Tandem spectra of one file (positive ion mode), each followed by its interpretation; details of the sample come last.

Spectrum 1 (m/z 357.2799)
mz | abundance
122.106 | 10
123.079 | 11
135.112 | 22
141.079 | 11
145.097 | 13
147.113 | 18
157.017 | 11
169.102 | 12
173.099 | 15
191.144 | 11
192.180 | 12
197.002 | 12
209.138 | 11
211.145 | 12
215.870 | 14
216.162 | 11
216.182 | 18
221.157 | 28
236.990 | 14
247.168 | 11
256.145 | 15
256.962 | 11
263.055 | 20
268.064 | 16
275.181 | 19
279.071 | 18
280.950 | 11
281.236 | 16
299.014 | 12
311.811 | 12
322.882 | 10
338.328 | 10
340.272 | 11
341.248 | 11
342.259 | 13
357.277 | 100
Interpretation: Tentative composition C24H37O2+. This scan alone may not settle the call. Some main peaks are unassigned, so the spectrum may be mixed. Eluted at 7.6 min.

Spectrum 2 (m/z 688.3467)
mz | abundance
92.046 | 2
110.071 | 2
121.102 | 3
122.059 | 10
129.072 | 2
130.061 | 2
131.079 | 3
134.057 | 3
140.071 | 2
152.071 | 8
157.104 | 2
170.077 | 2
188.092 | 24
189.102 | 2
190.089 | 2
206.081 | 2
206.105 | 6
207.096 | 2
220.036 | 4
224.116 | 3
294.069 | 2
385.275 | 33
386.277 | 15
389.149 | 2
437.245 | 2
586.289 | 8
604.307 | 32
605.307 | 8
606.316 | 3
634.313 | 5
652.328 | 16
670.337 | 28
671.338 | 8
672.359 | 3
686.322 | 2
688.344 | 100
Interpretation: Mass differences fit H2O to 670.337, 2 H2O to 652.328, 3 H2O to 634.313. Tentative composition C33H55NO12P+. Estimated probability 0.60. Eluted at 7.8 min.
Candidates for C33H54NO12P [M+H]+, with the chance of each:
  CCC=CCC=CCC=CCC=CCC=CCC=CCCC(=O)OC(CO)COP(=O)(O)OCCNCC1(O)OCC(O)C(O)C1O (0.18)
  CCC=CCC=CCC=CCC=CCC=CCC=CCCC(=O)OCC(O)COP(=O)(O)OCCNCC1(O)OCC(O)C(O)C1O (0.18)
  other (0.64)

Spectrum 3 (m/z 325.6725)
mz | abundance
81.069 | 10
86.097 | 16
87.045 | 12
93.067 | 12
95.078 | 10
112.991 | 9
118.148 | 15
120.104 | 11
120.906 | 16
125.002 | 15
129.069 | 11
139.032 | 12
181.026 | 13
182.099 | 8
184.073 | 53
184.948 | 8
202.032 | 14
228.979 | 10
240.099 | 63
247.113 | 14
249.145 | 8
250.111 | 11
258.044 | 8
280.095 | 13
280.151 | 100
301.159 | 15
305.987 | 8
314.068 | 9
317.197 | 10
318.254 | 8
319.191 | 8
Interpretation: Low-mass fragments fit 87.045 C4H7O2+, 86.097 C5H12N+. Formula: undetermined. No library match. Eluted at 7.9 min.

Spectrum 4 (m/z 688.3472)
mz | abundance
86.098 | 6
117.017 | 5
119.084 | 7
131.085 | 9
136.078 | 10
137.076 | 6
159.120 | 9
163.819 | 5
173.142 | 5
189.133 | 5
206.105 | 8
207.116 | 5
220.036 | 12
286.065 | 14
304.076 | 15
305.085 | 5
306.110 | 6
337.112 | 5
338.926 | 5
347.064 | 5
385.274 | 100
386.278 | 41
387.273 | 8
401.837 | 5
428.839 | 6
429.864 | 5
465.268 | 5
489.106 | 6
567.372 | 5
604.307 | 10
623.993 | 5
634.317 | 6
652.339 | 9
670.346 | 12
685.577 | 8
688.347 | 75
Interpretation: [M+H]+ of C33H54NO12P; a weak lead is CCC=CCC=CCC=CCC=CCC=CCC=CCCC(=O)OC(CO)COP(=O)(O)OCCNCC1(O)OCC(O)C(O)C1O or something close to it. This scan alone may not settle the call. Estimated probability 0.50. Eluted at 7.7 min.
Candidates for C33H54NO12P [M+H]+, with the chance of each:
  CCC=CCC=CCC=CCC=CCC=CCC=CCCC(=O)OC(CO)COP(=O)(O)OCCNCC1(O)OCC(O)C(O)C1O (0.27)
  CCC=CCC=CCC=CCC=CCC=CCC=CCCC(=O)OCC(O)COP(=O)(O)OCCNCC1(O)OCC(O)C(O)C1O (0.24)
  other (0.49)

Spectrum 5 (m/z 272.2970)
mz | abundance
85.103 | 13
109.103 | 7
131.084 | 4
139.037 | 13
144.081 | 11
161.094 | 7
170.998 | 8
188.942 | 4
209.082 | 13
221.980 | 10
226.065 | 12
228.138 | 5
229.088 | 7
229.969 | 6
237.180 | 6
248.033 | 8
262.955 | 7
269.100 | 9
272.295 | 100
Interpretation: Tentative composition C17H38NO+. This scan alone may not settle the call. Eluted at 7.8 min.

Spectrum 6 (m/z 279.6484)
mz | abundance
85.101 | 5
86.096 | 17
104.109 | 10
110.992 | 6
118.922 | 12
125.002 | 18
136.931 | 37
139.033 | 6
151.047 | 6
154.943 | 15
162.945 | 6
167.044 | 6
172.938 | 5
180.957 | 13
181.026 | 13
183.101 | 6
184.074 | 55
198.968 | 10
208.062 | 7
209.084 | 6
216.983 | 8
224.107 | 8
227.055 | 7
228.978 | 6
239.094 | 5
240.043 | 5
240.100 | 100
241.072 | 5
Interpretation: Formula: undetermined. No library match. Eluted at 7.9 min.

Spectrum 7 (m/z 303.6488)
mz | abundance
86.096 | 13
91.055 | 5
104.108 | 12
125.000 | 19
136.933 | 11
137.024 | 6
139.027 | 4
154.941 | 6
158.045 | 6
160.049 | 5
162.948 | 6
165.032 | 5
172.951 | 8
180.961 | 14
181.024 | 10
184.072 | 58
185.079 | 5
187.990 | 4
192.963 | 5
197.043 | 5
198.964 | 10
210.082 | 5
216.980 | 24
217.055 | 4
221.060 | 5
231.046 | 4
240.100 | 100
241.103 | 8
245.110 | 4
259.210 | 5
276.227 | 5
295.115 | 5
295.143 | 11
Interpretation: Low-mass fragments fit 86.096 C5H12N+. Formula: undetermined. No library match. Eluted at 7.9 min.

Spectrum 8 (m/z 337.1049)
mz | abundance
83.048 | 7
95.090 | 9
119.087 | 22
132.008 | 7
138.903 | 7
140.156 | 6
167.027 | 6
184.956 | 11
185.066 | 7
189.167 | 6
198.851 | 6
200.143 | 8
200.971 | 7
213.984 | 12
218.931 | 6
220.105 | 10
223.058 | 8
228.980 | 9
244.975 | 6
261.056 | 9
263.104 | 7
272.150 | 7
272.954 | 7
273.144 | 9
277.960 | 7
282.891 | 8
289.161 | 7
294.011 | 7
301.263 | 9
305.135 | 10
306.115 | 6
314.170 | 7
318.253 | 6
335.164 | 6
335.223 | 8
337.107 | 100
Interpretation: Mass differences fit C2H2O3 to 263.104. Low-mass fragments fit 119.087 C9H11+. Formula: undetermined. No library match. Eluted at 7.8 min.

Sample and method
Organism: Mus musculus
Mass spectrometer: Bruker impact HD (Q-TOF)
Preparation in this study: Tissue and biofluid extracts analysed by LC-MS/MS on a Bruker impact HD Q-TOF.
Treatment: poly(I:C) (maternal immune stimulation)
Time: embryonic day 17.5
Material: maternal liver
Project: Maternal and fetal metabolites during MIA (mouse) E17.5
